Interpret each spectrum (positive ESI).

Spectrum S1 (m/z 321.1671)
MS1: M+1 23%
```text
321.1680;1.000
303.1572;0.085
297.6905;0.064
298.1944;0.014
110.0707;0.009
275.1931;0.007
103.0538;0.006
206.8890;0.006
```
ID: Tentative composition C16H26NaO5+. This scan alone may not settle the call. Confidence 0.69. Retention time: 9.9 min. Collision energy 32.
Assigned peaks: 103.0538 C8H7+; 303.1572 C16H24NaO4+ loss of H2O; 321.1680 C16H26NaO5+ (precursor)

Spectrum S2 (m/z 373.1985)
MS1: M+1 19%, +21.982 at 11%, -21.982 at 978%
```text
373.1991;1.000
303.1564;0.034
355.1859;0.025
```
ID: C20H30NaO5+; most likely C20H30O5 as [M+Na]+. No structure assigned. Confidence 0.75. Retention time: 9.9 min. Collision energy 32.
Assigned peaks: 303.1564 C16H24NaO4+ loss of C4H6O; 373.1991 C20H30NaO5+ (precursor)
Chance of each structure for C20H30O5 [M+Na]+: C=CC1(C)CC(=O)C2(O)C(C)(O1)C(O)C=C1C(C)(C)CCC(O)C12C (18%); CC(C)=CCC(O)C1(O)C(O)=C(C(=O)C(C)C)C(=O)C1CC=C(C)C (11%); C=CC1(C)CC(=O)C2(O)C(C)(CC(=O)C3C(C)(C)CCC(O)C32C)O1 (in silico) (3%); not listed (68%)

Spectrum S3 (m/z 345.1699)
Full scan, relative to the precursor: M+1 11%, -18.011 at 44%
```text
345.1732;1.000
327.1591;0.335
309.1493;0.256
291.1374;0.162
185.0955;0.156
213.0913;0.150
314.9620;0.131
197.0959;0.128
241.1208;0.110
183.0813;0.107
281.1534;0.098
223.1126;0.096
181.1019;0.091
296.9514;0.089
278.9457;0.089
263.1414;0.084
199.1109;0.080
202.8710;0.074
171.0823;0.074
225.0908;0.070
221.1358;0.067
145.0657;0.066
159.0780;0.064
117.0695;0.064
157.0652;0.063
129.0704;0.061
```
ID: Neutral losses: H2O to 327.1591, 2 H2O to 309.1493, 3 H2O to 291.1374, CH2O2 + H2O to 281.1534. Ranked ion formulas (unconfirmed): C20H25O5+ (score 0.94, explains 55%). Under C20H25O5+: assigned ions: 327.1591 C20H23O4+, 309.1493 C20H21O3+, 291.1374 C20H19O2+, 281.1534 C19H21O2+, 225.0908 C15H13O2+, 223.1126 C16H15O+, 213.0913 C14H13O2+, 199.1109 C14H15O+, 197.0959 C14H13O+, 185.0955 C13H13O+, 183.0813 C13H11O+, 181.1019 C14H13+, 157.0652 C11H9O+, 145.0657 C10H9O+, 129.0704 C10H9+, 117.0695 C9H9+. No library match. Retention time: 9.9 min. Collision energy 32.

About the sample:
Mass spectrometer: Thermo Q Exactive HF-X Orbitrap
Study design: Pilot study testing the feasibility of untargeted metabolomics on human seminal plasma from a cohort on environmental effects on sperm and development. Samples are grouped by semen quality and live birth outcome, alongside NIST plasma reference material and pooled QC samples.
Run type: pooled QC
Run details: material: Seminal plasma; chromatography: Reversed phase; Acquity UPLC HSS T3 C18 (100 x 2.1mm, 1.8um)
Dataset: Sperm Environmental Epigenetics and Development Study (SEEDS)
